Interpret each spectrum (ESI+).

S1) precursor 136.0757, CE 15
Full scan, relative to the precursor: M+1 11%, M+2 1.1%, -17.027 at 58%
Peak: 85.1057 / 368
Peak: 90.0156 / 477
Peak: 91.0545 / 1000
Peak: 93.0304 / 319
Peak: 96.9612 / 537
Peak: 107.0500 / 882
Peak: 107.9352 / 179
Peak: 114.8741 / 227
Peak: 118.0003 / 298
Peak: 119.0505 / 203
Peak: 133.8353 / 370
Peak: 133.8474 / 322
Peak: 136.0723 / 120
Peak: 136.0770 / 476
Ion formula C8H10NO+; adduct and structure open. Some main peaks are unassigned, so the spectrum may be mixed. Retention 1.1 min.

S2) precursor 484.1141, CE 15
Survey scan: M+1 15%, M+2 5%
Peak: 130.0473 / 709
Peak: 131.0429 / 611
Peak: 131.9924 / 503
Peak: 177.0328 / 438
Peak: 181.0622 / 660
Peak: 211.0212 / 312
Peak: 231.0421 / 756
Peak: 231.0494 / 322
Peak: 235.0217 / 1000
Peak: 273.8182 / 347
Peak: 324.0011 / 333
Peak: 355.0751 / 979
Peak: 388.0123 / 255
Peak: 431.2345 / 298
Losses from the precursor: C5H7NO3 to 355.0751. Retention 1.1 min.

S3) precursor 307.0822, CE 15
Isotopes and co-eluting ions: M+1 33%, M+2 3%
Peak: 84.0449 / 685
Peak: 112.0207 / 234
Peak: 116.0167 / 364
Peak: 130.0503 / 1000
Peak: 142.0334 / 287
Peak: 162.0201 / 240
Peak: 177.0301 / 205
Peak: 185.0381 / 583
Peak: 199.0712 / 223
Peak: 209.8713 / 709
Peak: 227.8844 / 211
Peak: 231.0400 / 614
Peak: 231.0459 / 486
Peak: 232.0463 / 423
Likely multiply charged ion. This ion alone may not settle the call. Retention 1.1 min.

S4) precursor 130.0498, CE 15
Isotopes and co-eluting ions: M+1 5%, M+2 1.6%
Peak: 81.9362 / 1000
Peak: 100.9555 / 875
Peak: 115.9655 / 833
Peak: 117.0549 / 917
Ion formula probably C5H8NO3+. Some main peaks are unassigned, so the spectrum may be mixed. Retention 1.2 min.

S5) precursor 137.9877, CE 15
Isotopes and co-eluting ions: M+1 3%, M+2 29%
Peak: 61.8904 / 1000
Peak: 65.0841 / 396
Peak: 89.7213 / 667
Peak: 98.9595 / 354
Likely inorganic or metal-containing ion. This scan alone may not settle the call. Retention 1.3 min.

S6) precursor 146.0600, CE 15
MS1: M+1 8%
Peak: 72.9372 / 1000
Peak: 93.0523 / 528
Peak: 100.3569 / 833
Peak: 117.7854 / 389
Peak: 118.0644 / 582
Ion formula probably C9H8NO+. Some main peaks are unassigned, so the spectrum may be mixed. Retention 1.5 min.

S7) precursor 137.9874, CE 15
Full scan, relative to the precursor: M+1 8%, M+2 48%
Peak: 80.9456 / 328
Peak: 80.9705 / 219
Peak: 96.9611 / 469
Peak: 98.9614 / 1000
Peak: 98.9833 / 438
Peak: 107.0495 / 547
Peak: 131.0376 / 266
Likely inorganic or metal-containing ion. Retention 1.5 min.

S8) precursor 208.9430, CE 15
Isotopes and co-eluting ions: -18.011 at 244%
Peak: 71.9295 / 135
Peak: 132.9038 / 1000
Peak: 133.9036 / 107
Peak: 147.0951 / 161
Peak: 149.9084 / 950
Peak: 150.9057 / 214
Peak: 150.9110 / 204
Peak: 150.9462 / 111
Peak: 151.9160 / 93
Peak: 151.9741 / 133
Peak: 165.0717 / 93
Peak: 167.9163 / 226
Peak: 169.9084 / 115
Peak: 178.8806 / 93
Likely inorganic or metal-containing ion. This scan alone may not settle the call. Retention 1.6 min.

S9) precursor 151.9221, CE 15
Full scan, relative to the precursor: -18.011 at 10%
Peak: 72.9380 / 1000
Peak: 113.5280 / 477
Likely inorganic or metal-containing ion. This scan alone may not settle the call. Retention 1.6 min.

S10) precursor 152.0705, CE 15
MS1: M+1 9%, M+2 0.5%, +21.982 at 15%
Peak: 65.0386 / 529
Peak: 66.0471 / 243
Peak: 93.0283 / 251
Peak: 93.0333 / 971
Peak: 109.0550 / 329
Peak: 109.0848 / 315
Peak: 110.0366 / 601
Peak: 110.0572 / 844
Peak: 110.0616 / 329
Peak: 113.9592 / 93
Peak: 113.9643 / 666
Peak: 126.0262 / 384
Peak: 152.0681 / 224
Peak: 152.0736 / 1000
Losses from the precursor: C2H2O to 110.0616. Retention 1.8 min.

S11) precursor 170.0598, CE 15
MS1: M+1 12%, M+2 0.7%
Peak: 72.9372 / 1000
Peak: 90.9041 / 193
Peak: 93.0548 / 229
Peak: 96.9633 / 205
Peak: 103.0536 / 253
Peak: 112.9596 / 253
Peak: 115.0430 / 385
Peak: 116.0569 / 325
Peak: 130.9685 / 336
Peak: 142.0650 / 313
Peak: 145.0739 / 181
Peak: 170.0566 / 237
Ion formula probably C11H8NO+. This scan alone may not settle the call. Some main peaks are unassigned, so the spectrum may be mixed. Retention 1.9 min.

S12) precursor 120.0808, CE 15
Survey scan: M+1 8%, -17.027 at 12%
Peak: 68.9650 / 49
Peak: 77.0382 / 245 "C6H5+"
Peak: 91.0545 / 280 "C7H7+"
Peak: 92.0591 / 44
Peak: 93.1164 / 36
Peak: 102.0419 / 21
Peak: 103.0544 / 1000 "C8H7+"
Peak: 103.1047 / 52
Peak: 104.0487 / 57 "C7H6N+"
Peak: 104.0563 / 153
Peak: 116.1216 / 36
Peak: 117.9387 / 33
Peak: 118.0650 / 126
Peak: 120.0800 / 533 "C8H10N+ precursor"
Ion formula C8H10N+; adduct and structure open. This scan alone may not settle the call. Retention 1.9 min.

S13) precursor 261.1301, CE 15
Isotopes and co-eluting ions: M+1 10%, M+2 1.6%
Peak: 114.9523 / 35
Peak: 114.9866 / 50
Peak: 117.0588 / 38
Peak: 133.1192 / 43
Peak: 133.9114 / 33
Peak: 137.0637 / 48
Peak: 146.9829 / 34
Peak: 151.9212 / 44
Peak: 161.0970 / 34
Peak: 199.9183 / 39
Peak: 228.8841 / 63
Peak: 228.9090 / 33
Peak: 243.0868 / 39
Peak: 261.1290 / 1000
Ion formula probably C16H21OS+. May be an in-source fragment. Retention 1.9 min.

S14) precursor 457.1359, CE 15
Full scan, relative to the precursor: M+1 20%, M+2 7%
Peak: 96.0428 / 65
Peak: 140.0166 / 1000 "C6H6NOS+"
Peak: 141.0186 / 102
Peak: 149.0070 / 59
Peak: 166.0324 / 278 "C8H8NOS+"
Peak: 182.0269 / 147 "C8H8NO2S+"
Peak: 208.0372 / 115
Peak: 208.0427 / 315 "C10H10NO2S+"
Peak: 311.0692 / 77 "C13H15N2O5S+"
Peak: 328.0946 / 106
Peak: 329.0962 / 68
Peak: 382.0992 / 133
Peak: 382.1096 / 60 "C16H20N3O6S+"
Peak: 383.1063 / 73
[M+H]+ of C18H24N4O8S; a weak lead is acetaminophen glutathione conjugate, CC(=O)Nc1ccc(O)c(SCC(NC(=O)CCC(N)C(=O)O)C(=O)NCC(=O)O)c1 or something close to it. Class: Carboxylic acids and derivatives. Retention 2.0 min.
Possible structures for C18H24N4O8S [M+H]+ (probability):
acetaminophen glutathione conjugate, CC(=O)Nc1ccc(O)c(SCC(NC(=O)CCC(N)C(=O)O)C(=O)NCC(=O)O)c1, p=70%
other, p=30%

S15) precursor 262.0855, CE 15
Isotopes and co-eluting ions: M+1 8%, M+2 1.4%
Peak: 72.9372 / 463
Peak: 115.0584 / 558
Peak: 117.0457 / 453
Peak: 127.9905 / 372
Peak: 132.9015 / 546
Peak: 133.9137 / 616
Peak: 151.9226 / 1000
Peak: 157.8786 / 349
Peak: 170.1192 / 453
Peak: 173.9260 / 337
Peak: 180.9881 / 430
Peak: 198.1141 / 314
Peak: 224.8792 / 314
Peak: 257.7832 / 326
Unknown. Retention 2.0 min.

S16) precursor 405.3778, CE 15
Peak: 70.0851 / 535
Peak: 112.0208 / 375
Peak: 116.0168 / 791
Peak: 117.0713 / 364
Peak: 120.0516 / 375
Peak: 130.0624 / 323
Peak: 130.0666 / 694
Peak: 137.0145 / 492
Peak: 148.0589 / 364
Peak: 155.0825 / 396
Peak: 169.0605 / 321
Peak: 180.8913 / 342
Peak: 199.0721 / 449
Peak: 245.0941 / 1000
Unknown. The spectrum may be mixed. Retention 2.1 min.

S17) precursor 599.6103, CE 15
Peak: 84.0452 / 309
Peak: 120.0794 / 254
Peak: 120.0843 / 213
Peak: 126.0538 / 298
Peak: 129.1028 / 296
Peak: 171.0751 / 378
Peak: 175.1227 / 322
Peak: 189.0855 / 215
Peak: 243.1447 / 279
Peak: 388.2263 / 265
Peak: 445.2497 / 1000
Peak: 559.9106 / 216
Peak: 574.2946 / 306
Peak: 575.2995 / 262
Unassigned. The spectrum may be mixed. Retention 2.1 min.

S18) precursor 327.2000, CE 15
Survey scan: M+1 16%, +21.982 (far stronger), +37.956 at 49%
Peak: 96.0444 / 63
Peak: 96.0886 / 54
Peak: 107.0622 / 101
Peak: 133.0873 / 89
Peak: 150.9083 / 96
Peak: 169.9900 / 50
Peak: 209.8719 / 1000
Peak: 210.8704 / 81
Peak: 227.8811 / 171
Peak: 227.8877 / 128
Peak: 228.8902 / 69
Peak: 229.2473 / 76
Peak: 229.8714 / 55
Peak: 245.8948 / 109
Ion formula probably C14H31O8+. Some main peaks are unassigned, so the spectrum may be mixed. Retention 2.2 min.

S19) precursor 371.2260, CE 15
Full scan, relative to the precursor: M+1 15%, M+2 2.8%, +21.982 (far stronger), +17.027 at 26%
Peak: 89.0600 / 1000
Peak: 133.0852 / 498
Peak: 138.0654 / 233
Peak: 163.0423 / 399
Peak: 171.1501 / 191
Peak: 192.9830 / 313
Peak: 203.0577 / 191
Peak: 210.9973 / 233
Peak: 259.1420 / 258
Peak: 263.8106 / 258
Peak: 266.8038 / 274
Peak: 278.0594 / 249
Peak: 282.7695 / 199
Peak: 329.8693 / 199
Ion formula probably C17H31N4O5+. This spectrum alone may not be enough to confirm it. Some main peaks are unassigned, so the spectrum may be mixed. Retention 2.3 min.

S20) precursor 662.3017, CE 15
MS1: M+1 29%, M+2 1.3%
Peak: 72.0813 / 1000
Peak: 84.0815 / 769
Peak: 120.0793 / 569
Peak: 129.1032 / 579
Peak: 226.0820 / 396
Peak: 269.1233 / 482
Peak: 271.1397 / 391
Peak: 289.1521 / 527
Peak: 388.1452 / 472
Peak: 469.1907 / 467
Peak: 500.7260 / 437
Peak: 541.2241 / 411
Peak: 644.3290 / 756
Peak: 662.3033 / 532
Not annotated. Retention 2.3 min.

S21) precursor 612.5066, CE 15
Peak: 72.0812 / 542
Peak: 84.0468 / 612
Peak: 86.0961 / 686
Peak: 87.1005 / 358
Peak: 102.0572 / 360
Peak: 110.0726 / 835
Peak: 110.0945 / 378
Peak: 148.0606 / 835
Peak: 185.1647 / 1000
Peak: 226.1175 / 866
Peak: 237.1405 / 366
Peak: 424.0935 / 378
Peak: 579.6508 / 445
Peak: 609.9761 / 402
Not annotated. The spectrum may be mixed. Retention 2.3 min.

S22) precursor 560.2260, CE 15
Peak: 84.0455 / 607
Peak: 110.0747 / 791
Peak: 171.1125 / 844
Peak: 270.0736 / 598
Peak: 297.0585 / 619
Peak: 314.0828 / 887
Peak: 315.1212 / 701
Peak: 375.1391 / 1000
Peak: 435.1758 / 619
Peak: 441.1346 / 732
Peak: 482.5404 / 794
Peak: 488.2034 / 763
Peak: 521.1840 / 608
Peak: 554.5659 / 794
Likely multiply charged ion. This ion alone may not settle the call. The spectrum may be mixed. Retention 2.4 min.

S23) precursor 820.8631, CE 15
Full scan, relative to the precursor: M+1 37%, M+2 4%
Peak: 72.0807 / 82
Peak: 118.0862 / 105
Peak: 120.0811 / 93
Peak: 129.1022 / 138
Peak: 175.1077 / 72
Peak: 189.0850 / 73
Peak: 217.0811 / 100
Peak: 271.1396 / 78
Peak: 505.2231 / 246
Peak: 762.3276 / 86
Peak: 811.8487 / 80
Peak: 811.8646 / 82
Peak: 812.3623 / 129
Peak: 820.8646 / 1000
Likely multiply charged ion. This ion alone may not settle the call. Retention 2.4 min.

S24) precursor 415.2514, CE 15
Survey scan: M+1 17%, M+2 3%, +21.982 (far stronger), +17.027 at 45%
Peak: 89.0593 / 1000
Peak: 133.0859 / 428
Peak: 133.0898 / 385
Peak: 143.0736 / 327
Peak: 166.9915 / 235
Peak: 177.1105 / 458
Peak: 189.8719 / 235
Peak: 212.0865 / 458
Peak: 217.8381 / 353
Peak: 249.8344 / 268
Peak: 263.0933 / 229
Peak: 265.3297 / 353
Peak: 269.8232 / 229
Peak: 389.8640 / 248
[M+H]+ of C18H38O10, probably Nonaethylene glycol, OCCOCCOCCOCCOCCOCCOCCOCCOCCO. Some main peaks are unassigned, so the spectrum may be mixed. Retention 2.4 min.

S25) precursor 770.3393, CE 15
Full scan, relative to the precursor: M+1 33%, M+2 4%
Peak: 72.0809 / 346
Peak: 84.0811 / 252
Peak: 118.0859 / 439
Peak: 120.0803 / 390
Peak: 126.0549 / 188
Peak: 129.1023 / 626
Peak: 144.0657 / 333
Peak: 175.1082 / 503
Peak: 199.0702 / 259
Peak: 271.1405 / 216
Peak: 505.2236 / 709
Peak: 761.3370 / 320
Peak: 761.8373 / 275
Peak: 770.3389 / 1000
Likely multiply charged ion. This ion alone may not settle the call. Retention 2.5 min.

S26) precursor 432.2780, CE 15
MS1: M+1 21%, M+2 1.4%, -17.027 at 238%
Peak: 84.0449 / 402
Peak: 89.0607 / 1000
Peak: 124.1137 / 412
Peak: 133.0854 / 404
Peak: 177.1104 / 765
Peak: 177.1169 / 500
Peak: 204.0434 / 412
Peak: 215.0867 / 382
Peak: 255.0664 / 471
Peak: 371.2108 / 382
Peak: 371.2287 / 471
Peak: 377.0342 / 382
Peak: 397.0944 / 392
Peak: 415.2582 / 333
Ion formula C18H42NO10+; adduct and structure open. This ion alone may not settle the call. Some main peaks are unassigned, so the spectrum may be mixed. Retention 2.5 min.

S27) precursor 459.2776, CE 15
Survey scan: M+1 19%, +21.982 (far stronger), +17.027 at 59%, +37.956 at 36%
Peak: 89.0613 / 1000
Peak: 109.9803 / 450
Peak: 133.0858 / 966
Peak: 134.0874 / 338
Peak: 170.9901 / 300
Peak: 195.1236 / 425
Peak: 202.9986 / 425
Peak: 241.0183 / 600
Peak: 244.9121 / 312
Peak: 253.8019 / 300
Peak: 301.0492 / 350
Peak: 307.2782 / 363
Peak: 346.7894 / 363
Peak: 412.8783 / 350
Ion formula probably C20H43O11+. Some main peaks are unassigned, so the spectrum may be mixed. Retention 2.6 min.

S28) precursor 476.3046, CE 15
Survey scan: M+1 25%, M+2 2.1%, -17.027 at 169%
Peak: 89.0595 / 917 "C4H9O2+ (*CCOCCO)"
Peak: 130.0511 / 147
Peak: 133.0867 / 1000 "C6H13O3+ (*CCOCCOCCO)"
Peak: 134.0883 / 258
Peak: 221.1367 / 144
Peak: 231.2121 / 140 "C17H27+"
Peak: 270.8260 / 172
Peak: 296.3632 / 151
Peak: 309.1890 / 169
Peak: 316.0665 / 140
Peak: 327.2018 / 144 "C14H31O8+ (*OCCOCCOCCOCCOCCOCCOCCO)"
Peak: 459.2719 / 193
Peak: 459.2869 / 183
Peak: 462.2919 / 158
[M+NH4]+ of C20H42O11, probably decaethylene glycol, OCCOCCOCCOCCOCCOCCOCCOCCOCCOCCO. Retention 2.6 min.
Possible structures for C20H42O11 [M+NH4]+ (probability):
decaethylene glycol, OCCOCCOCCOCCOCCOCCOCCOCCOCCOCCO, p=85%
other, p=15%

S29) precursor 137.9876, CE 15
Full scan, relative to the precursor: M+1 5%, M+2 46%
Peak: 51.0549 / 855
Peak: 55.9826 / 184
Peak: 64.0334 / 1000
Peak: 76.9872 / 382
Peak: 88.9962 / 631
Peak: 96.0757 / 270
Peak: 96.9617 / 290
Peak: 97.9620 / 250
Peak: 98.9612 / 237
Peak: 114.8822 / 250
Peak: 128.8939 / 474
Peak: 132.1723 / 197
Likely inorganic or metal-containing ion. This scan alone may not settle the call. Retention 2.7 min.

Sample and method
MS platform: Waters SYNAPT G2-S
